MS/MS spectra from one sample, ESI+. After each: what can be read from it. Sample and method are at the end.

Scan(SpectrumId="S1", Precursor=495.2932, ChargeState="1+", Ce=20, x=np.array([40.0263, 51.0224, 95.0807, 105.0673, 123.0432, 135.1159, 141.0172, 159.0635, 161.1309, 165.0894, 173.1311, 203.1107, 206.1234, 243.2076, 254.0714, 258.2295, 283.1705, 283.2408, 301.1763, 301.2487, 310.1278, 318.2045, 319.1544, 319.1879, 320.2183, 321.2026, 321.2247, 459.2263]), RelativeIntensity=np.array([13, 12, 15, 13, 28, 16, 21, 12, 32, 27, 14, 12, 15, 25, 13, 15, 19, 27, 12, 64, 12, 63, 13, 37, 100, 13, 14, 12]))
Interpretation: Fragments with one fitting formula: 173.1311 C13H17+, 135.1159 C10H15+, 123.0432 C7H7O2+, 51.0224 C4H3+. Formula: undetermined. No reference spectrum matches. Retention time: 10.5 min.

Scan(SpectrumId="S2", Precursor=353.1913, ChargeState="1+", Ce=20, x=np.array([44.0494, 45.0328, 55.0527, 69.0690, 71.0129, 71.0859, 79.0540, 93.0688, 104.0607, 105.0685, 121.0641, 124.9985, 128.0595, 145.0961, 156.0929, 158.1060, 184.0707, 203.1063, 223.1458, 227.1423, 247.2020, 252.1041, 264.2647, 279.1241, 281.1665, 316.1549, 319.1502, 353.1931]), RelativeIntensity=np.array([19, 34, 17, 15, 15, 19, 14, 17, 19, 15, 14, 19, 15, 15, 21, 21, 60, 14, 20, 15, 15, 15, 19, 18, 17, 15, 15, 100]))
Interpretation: Fragments with one fitting formula: 145.0961 C6H13N2O2+, 121.0641 C8H9O+, 79.0540 C6H7+, 71.0129 C3H3O2+, 69.0690 C5H9+, 45.0328 C2H5O+, 44.0494 C2H6N+. Formula: undetermined. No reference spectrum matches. The spectrum may be mixed. Retention time: 10.5 min.

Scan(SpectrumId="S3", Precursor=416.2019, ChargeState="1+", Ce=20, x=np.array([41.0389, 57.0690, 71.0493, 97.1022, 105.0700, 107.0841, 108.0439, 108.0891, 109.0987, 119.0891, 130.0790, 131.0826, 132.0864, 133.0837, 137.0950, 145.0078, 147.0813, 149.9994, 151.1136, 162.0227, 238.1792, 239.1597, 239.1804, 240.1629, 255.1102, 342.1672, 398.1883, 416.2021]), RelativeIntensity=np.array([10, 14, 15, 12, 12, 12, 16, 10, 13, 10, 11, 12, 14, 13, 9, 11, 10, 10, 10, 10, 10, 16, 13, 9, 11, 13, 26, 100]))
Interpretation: Fragments with one fitting formula: 108.0439 C6H6NO+, 105.0700 C8H9+, 71.0493 C4H7O+, 41.0389 C3H5+. Formula: undetermined. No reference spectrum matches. Retention time: 10.5 min.

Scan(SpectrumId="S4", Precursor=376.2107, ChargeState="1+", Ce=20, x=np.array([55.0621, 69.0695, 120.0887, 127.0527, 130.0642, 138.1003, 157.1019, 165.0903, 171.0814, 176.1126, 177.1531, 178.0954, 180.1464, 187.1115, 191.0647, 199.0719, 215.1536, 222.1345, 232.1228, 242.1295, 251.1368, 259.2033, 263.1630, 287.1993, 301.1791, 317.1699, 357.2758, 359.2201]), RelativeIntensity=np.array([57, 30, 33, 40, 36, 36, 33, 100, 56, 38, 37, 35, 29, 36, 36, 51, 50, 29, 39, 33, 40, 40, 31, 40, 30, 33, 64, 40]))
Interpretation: Best ion formula, uncertain: C21H30NO5+. This scan alone may not settle the call. Retention time: 10.5 min.

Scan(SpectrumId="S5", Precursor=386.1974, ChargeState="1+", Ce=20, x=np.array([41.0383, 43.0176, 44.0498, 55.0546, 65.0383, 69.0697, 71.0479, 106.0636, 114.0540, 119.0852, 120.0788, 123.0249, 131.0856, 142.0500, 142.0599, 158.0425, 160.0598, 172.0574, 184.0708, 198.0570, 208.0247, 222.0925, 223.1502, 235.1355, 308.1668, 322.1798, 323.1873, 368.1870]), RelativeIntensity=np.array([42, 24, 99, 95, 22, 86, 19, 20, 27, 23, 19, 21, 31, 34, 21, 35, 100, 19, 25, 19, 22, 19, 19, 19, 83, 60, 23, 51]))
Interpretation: Precursor loses H2O to 368.1870. Tentative formulas, best first: C19H32NO5S+ 0.63. Assuming C19H32NO5S+: fragment formulas: 368.1870 C19H30NO4S+, 308.1668 C17H26NO2S+, 235.1355 C11H23O3S+, 223.1502 C14H23S+, 198.0570 C9H12NO2S+, 160.0598 C6H10NO4+, 142.0500 C6H8NO3+, 131.0856 C10H11+, 123.0249 C7H7S+, 119.0852 C9H11+, 114.0540 C5H8NO2+, 69.0697 C5H9+, 65.0383 C5H5+, 55.0546 C4H7+, 44.0498 C2H6N+, 43.0176 C2H3O+, 41.0383 C3H5+. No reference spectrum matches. Retention time: 10.6 min.

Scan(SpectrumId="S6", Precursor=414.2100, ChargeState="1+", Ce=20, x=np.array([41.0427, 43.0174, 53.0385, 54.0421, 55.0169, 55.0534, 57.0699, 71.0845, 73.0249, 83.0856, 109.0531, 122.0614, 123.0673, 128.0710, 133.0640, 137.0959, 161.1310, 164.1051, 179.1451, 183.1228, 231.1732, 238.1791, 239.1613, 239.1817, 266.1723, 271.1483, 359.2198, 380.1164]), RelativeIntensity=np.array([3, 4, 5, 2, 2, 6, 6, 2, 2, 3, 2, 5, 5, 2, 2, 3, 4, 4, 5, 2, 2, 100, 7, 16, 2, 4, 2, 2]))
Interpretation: Best ion formula, uncertain: C20H32NO8+. Estimated probability 0.57. Retention time: 10.6 min.
Fragment ions: 238.1791: C14H24NO2+ (C6H8O6 lost); 57.0699: C4H9+; 55.0534: C4H7+; 53.0385: C4H5+; 43.0174: C2H3O+

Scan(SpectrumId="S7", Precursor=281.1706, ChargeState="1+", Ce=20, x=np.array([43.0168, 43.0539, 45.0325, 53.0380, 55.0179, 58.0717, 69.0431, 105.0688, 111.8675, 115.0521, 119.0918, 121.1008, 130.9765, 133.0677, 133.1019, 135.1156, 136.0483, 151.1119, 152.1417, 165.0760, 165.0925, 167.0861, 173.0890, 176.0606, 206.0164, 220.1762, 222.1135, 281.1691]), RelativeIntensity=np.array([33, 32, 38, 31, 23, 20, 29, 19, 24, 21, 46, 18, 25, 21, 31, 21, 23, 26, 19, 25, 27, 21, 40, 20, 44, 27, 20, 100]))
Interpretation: Fragments with one fitting formula: 55.0179 C3H3O+, 53.0380 C4H5+, 43.0539 C3H7+. Formula: undetermined. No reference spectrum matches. Retention time: 10.6 min.

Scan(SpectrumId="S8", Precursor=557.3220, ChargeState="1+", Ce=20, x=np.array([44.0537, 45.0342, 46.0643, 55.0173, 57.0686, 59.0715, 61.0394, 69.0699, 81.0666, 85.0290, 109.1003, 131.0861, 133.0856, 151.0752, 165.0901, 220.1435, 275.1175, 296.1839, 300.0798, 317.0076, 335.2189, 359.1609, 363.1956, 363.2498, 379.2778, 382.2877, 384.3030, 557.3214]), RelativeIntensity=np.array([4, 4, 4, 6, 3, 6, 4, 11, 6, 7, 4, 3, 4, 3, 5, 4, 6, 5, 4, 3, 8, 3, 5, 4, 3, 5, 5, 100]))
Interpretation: Fragments with one fitting formula: 151.0752 C9H11O2+, 133.0856 C6H13O3+, 109.1003 C8H13+, 69.0699 C5H9+, 55.0173 C3H3O+. Commonly read as 133.0856 (polyethylene glycol unit), though other structures fit. Formula: undetermined. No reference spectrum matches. Retention time: 10.6 min.

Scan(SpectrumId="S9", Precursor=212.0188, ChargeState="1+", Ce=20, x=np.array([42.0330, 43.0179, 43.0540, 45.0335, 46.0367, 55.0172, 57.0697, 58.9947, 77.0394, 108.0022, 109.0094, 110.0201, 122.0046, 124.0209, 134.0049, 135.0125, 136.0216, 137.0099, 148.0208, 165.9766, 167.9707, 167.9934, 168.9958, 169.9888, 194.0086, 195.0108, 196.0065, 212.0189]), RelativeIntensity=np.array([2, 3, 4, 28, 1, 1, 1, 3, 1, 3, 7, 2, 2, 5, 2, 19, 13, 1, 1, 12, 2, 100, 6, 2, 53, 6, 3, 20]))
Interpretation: [M+H]+ of C9H9NOS2; best candidate, uncertain: 2-(1,3-benzothiazol-2-ylsulfanyl)ethanol, OCCSc1nc2ccccc2s1. Estimated probability 0.63. Retention time: 10.6 min.
Candidates for C9H9NOS2 [M+H]+, with the chance of each: 2-(1,3-benzothiazol-2-ylsulfanyl)ethanol, OCCSc1nc2ccccc2s1 63%; other 37%
Fragment ions: 212.0189: C9H10NOS2+ (precursor); 194.0086: C9H8NS2+ (H2O lost); 167.9934: C7H6NS2+ (C2H4O lost); 165.9766: C7H4NS2+ (C2H6O lost); 136.0216: C7H6NS+ (C2H4OS lost); 135.0125: C7H5NS+•; 124.0209: C6H6NS+ (C3H4OS lost); 109.0094: C6H5S+ (C3H5NOS lost); 45.0335: C2H5O+ (C7H5NS2 lost); 43.0540: C3H7+ (C6H3NOS2 lost)

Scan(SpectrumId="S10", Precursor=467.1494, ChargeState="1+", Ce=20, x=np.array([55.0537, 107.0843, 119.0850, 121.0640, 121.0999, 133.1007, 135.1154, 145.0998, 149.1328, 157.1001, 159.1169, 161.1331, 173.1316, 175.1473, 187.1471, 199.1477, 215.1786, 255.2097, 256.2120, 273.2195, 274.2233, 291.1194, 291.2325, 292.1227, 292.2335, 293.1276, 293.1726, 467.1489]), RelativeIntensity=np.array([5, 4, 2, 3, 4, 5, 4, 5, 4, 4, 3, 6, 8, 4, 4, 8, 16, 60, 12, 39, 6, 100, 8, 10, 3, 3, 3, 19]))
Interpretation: Ion C20H28NaO11+, likely [M+Na]+ of C20H28O11; structure open. Estimated probability 0.84. Retention time: 10.7 min.
Candidates for C20H28O11 [M+Na]+, with the chance of each: CC12CCC(C(=O)OC3OC(C(=O)O)C(O)C(O)C3O)C(CCC(=O)O)C1CCC2=O 15%; other 85%
Fragment ions: 467.1489: C20H28NaO11+ (precursor); 291.1194: C14H20NaO5+ (C6H8O6 lost); 215.1786: C16H23+; 199.1477: C15H19+; 173.1316: C13H17+; 145.0998: C11H13+; 133.1007: C10H13+; 121.0999: C9H13+; 55.0537: C4H7+

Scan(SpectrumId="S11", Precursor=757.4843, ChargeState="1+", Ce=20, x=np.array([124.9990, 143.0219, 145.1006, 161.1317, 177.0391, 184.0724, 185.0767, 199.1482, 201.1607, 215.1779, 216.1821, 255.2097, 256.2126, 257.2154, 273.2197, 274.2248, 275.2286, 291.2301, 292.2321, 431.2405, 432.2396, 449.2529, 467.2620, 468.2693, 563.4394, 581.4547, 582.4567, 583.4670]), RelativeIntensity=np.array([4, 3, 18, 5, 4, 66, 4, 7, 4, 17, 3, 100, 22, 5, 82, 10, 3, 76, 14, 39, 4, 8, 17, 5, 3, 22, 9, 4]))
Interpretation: Precursor loses C6H8O6 to 581.4547. Fragments with one fitting formula: 145.1006 C11H13+. Formula: undetermined. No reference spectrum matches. Retention time: 10.7 min.

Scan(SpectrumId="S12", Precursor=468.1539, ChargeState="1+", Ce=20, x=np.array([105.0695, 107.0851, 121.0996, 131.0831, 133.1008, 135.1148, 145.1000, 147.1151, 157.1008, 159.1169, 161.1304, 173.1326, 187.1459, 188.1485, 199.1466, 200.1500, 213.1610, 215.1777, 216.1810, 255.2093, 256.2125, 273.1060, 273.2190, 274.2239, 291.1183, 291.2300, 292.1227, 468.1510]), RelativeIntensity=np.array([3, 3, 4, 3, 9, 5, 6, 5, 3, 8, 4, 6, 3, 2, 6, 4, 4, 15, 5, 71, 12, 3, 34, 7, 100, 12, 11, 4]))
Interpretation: Ion C20H28NaO11+, likely [M+Na]+ of C20H28O11; structure open. What was isolated is the M+1 isotope of that ion. Estimated probability 0.80. Retention time: 10.7 min.

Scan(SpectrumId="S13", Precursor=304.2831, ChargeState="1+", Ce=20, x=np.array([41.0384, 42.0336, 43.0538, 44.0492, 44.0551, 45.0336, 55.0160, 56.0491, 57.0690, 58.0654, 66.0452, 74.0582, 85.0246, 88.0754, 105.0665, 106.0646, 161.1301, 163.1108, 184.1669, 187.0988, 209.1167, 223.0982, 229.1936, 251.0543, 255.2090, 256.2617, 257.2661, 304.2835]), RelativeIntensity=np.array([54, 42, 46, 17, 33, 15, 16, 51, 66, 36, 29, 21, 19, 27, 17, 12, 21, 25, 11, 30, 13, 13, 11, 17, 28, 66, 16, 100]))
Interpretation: Best ion formula, uncertain: C17H38NO3+. Estimated probability 0.57. Retention time: 10.8 min.
Fragment ions: 304.2835: C17H38NO3+ (precursor); 256.2617: C16H34NO+ (CH4O2 lost); 88.0754: C4H10NO+; 58.0654: C3H8N+; 57.0690: C4H9+; 56.0491: C3H6N+; 45.0336: C2H5O+; 44.0492: C2H6N+; 43.0538: C3H7+; 42.0336: C2H4N+; 41.0384: C3H5+

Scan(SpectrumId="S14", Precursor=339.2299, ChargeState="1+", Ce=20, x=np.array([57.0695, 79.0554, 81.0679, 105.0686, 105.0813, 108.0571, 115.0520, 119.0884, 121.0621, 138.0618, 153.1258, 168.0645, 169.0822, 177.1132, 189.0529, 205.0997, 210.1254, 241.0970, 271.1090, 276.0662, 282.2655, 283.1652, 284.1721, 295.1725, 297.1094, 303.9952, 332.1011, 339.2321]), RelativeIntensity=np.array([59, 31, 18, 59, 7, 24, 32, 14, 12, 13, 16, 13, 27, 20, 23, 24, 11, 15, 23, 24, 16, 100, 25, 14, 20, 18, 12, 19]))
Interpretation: Fragments with one fitting formula: 57.0695 C4H9+. Formula: undetermined. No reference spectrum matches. Retention time: 10.8 min.

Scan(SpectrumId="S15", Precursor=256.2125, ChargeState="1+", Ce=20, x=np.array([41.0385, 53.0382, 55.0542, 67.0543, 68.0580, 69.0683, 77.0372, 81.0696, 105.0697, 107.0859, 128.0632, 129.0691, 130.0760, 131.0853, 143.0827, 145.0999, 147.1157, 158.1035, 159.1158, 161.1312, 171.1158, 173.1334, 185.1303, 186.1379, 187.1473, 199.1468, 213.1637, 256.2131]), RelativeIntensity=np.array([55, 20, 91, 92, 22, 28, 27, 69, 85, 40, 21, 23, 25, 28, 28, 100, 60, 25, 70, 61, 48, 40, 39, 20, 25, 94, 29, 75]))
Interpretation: Fragments with one fitting formula: 55.0542 C4H7+, 53.0382 C4H5+, 41.0385 C3H5+. Formula: undetermined. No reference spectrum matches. Retention time: 10.8 min.

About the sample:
Source: Homo sapiens
MS platform: Bruker TIMS tof MS
Material: urine
Extract: FASP residue (concentrate)
Run details: chromatography: Reversed phase; Bruker Intensity Solo 1.8 C18-2 (2.1 × 100 mm 1.8 μm 90 Å)
Dataset: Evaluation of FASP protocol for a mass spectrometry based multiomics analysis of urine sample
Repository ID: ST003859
